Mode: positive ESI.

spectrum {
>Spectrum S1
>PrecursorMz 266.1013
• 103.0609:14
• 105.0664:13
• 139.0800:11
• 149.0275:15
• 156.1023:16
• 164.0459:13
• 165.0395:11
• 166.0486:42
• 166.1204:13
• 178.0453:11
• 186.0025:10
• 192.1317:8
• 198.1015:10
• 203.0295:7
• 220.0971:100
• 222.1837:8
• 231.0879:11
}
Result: Tentative composition C13H16NO5+. Observed at 3.2 min.

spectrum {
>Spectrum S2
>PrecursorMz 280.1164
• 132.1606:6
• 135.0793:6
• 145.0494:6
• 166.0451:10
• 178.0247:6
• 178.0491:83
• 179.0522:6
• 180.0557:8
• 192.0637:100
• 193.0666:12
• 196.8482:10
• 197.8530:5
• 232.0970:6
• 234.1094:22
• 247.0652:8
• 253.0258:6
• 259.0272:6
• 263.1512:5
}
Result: Tentative composition C14H18NO5+. A better scan would help confirm this. Observed at 3.6 min.

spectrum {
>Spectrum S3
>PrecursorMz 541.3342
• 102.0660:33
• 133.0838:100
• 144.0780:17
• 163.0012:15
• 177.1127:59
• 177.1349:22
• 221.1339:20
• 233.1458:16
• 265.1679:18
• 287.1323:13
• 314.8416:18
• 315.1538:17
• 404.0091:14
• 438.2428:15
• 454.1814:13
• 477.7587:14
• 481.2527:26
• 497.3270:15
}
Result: No confident match or formula. Observed at 4.3 min.

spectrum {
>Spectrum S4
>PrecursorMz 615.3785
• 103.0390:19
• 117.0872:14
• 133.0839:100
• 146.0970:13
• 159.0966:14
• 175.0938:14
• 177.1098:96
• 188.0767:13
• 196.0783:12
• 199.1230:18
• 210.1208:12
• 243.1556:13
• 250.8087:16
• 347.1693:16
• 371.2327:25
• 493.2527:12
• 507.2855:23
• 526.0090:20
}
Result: Small ions: 146.0970 C10H12N+, 103.0390 C4H7O3+. Observed at 4.4 min.

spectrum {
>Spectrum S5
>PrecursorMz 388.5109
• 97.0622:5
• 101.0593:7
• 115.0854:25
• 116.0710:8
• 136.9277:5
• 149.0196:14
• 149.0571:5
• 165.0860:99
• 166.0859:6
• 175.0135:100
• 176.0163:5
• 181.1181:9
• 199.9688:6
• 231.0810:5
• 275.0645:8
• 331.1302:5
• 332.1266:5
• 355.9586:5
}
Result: Small ions: 116.0710 C5H10NO2+, 115.0854 C5H11N2O+. Observed at 5.3 min.

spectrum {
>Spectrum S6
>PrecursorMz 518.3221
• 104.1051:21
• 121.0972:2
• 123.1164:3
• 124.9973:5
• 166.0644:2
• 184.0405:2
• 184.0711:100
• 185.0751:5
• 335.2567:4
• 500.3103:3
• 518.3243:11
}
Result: Ion formula C26H49NO7P+; adduct and structure open. A better scan would help confirm this. Observed at 5.6 min.

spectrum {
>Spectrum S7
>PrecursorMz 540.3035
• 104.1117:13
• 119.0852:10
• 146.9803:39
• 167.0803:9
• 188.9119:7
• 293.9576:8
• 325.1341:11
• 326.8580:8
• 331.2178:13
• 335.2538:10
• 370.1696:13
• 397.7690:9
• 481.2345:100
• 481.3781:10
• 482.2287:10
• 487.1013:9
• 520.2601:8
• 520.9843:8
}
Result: Probably LPC 18:3, C26H48NO7P, as [M+Na]+. This ion alone may not settle the call. Observed at 5.6 min.
Peak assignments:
119.0852 = C9H11+
335.2538 = C19H36NaO3+
481.2345 = C23H39NaO7P+ (loss of C3H9N)
482.2287 = C22H38NNaO7P+ (loss of C4H10)

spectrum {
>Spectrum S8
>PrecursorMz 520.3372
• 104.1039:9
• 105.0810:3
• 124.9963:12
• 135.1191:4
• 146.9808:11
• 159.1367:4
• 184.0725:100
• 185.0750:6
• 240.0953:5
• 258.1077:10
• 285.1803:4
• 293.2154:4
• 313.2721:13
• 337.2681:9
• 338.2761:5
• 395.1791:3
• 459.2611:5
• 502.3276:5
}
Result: A weak lead: LPC 18:2, C26H50NO7P, [M+H]+. Observed at 5.9 min.
Peak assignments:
184.0725 = C5H15NO4P+
313.2721 = C19H37O3+
502.3276 = C26H49NO6P+ (loss of H2O)

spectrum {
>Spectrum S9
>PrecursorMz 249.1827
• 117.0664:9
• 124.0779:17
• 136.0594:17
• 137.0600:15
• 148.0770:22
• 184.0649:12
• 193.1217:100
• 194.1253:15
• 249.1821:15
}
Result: Formula candidates: C16H25O2+ (37% of fragment height). Neutral losses: C4H8 to 193.1217. Observed at 6.1 min.

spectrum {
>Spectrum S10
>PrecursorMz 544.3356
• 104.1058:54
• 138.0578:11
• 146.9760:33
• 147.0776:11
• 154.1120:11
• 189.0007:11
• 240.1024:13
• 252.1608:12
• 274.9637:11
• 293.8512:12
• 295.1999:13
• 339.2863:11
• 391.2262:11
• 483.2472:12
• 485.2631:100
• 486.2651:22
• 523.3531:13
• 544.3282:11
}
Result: Probably LPC 18:1, C26H52NO7P, as [M+Na]+. Observed at 6.2 min.

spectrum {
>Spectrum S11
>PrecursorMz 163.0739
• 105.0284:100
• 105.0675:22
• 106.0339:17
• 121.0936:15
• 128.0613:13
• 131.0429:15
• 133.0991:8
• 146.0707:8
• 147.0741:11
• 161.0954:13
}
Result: Tentative composition C10H11O2+. A better scan would help confirm this. Much of the strong signal is not assigned to this ion. Observed at 6.3 min.

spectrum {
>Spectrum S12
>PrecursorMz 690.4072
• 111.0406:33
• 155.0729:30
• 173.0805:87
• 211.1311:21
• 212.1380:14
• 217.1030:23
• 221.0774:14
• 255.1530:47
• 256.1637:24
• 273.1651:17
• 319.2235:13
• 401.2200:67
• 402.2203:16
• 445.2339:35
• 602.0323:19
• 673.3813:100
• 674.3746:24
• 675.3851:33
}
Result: Neutral losses: NH3 to 673.3813. Observed at 6.6 min.

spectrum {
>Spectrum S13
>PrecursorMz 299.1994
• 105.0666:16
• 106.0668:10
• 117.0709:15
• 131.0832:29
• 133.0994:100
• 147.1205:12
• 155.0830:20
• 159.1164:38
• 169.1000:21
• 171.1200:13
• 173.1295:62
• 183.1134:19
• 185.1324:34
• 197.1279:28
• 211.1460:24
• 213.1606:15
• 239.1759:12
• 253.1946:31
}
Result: Tentative composition C20H27O2+. Much of the strong signal is not assigned to this ion. Observed at 6.6 min.

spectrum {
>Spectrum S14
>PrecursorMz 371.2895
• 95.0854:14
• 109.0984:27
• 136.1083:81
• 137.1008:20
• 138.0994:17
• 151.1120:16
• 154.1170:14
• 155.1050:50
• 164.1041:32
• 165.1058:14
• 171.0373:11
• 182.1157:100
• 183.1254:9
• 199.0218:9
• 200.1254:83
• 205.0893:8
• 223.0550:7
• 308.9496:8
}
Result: Ion formula C20H39N2O4+; adduct and structure open. A better scan would help confirm this. Much of the strong signal is not assigned to this ion. Observed at 6.9 min.

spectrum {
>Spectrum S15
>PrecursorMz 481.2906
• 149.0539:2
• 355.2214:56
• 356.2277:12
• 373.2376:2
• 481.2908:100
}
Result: Tentative composition C28H42NaO5+. A better scan would help confirm this. Observed at 7.4 min.

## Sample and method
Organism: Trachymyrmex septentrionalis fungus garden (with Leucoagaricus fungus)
Instrument: maXis
Study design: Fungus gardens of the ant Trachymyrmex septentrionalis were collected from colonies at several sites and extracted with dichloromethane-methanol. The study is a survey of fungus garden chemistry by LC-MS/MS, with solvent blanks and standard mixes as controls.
Health: healthy
Material: fungus garden
Extract: dichloromethane-methanol 2:1
Setting: Georgia (colony collection site)
Latitude and longitude as deposited: 33.08 N, 81.77 W
Method: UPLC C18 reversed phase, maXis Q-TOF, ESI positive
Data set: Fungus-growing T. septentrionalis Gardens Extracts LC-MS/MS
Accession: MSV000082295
